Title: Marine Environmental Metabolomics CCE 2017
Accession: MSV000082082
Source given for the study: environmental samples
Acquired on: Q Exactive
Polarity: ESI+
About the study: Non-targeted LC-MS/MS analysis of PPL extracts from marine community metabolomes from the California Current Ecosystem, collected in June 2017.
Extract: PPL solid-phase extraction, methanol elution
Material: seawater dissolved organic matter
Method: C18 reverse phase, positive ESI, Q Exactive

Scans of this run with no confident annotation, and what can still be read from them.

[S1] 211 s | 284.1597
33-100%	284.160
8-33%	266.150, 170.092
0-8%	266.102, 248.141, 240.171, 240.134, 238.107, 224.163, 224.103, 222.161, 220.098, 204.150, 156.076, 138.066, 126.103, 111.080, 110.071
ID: Best ion formula, uncertain: C13H22N3O4+.
Peaks: m/z 110.071 C5H8N3+ | m/z 111.080 C7H11O+ | m/z 126.103 C6H12N3+ | m/z 138.066 C6H8N3O+ | m/z 156.076 C6H10N3O2+ | m/z 170.092 C7H12N3O2+ | m/z 204.150 C12H18N3+ (loss of CH4O4) | m/z 220.098 C12H14NO3+ (loss of CH8N2O) | m/z 222.161 C12H20N3O+ (loss of CH2O3) | m/z 224.103 C10H14N3O3+ (loss of C3H8O) | m/z 238.107 C12H16NO4+ (loss of CH6N2) | m/z 240.134 C11H18N3O3+ (loss of C2H4O) | m/z 240.171 C12H22N3O2+ (loss of CO2) | m/z 266.150 C13H20N3O3+ (loss of H2O) | m/z 284.160 C13H22N3O4+ precursor

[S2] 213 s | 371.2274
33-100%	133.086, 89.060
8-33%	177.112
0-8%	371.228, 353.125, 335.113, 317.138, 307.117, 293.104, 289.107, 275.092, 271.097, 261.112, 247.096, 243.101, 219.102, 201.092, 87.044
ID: [M+H]+ of C16H34O9; best candidate, uncertain: Octaethylene glycol, OCCOCCOCCOCCOCCOCCOCCOCCO.
Candidates for C16H34O9 [M+H]+, with the chance of each: Octaethylene glycol, OCCOCCOCCOCCOCCOCCOCCOCCO 64% | other 36%
Peaks: m/z 87.044 C4H7O2+ | m/z 89.060 C4H9O2+ | m/z 133.086 C6H13O3+ | m/z 177.112 C8H17O4+ | m/z 371.228 C16H35O9+ precursor

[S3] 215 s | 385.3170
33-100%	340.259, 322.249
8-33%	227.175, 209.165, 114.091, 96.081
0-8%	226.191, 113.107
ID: Losses from the precursor: C2H7N to 340.259. Tentative formulas, best first: C20H41N4O3+ (score 0.74, explains 100%). If right, neutral C20H40N4O3, [M+H]+. Under C20H41N4O3+: peaks explained: 340.259 C18H34N3O3+, 322.249 C18H32N3O2+, 227.175 C12H23N2O2+, 209.165 C12H21N2O+, 114.091 C6H12NO+, 113.107 C6H13N2+, 96.081 C6H10N+.

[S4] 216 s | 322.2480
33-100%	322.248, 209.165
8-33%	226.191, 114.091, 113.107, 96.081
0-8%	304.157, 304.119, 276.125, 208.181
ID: Best ion formula, uncertain: C18H32N3O2+.
Peaks: m/z 96.081 C6H10N+ | m/z 113.107 C6H13N2+ | m/z 114.091 C6H12NO+ | m/z 209.165 C12H21N2O+ | m/z 226.191 C12H24N3O+ (loss of C6H8O) | m/z 322.248 C18H32N3O2+ precursor

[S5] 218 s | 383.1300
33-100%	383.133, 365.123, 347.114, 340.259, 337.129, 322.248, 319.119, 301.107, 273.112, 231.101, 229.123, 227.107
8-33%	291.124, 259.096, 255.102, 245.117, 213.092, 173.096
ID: Probably not a sample metabolite as such: calcium adduct ion, CaC16H27N2O4S+.

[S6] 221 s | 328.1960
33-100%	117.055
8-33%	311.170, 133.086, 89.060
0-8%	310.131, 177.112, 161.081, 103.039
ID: Likely COC(=O)COCCOCCOCCOCCOCCO (C13H26O8, [M+NH4]+). Class: Carboxylic acids and derivatives.
Candidates for C13H26O8 [M+NH4]+, with the chance of each: COC(=O)COCCOCCOCCOCCOCCO 73% | other 27%
Peaks: m/z 89.060 C4H9O2+ (*CCOCCO) | m/z 117.055 C5H9O3+ | m/z 133.086 C6H13O3+ (*CCOCCOCCO) | m/z 161.081 C7H13O4+ | m/z 177.112 C8H17O4+ (*CCOCCOCCOCCO) | m/z 311.170 C13H27O8+ (loss of NH3)

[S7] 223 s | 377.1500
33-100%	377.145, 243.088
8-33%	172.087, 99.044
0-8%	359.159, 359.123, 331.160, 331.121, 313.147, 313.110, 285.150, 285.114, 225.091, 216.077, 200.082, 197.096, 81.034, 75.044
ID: By mass alone: 172.087 C10H10N3+, 99.044 C5H7O2+.

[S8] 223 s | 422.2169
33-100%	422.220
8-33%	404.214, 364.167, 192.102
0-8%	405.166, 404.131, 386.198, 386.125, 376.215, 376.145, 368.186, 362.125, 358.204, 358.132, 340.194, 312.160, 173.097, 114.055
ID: Losses from the precursor: 3 H2O to 368.186. By mass alone: 114.055 C5H8NO2+.
